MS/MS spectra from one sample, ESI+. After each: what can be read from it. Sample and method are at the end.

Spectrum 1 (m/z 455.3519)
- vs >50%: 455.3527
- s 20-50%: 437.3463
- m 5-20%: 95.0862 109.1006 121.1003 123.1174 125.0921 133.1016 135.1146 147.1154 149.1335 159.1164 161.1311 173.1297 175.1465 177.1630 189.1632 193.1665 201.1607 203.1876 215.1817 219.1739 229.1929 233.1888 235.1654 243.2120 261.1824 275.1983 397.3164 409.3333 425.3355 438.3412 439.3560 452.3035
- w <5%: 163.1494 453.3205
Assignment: Ion formula C30H47O3+; adduct and structure open. RT 8.3 min.

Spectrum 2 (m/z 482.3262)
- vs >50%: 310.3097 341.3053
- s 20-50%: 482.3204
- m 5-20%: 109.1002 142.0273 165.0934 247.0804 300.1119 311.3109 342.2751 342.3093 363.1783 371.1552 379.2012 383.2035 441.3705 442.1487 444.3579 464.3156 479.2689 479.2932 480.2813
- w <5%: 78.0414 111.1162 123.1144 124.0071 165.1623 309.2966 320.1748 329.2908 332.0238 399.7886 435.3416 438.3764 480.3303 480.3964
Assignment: Neutral losses: H2O to 464.3156. Formula candidates: C30H44NO4+ (34% of fragment height). Top candidate: [M+H]+ of C30H43NO4. Assuming C30H44NO4+: main product ions: 464.3156 C30H42NO3+, 111.1162 C8H15+, 109.1002 C8H13+. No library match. RT 8.3 min.

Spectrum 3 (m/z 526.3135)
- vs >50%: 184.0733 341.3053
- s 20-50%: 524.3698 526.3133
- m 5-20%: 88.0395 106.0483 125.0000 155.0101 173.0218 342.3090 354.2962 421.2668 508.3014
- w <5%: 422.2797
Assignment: A weak lead: LPS 18:0, C24H48NO9P, [M+H]+. RT 8.3 min.
Assigned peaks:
- m/z 88.0395 C3H6NO2+
- m/z 125.0000 C2H6O4P+
- m/z 155.0101 C3H8O5P+
- m/z 173.0218 C3H10O6P+
- m/z 184.0733 C5H15NO4P+
- m/z 341.3053 C21H41O3+
- m/z 508.3014 C24H47NO8P+ loss of H2O
- m/z 526.3133 precursor

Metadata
Organism or sample type: Mus musculus
Mass spectrometer: maXis
Study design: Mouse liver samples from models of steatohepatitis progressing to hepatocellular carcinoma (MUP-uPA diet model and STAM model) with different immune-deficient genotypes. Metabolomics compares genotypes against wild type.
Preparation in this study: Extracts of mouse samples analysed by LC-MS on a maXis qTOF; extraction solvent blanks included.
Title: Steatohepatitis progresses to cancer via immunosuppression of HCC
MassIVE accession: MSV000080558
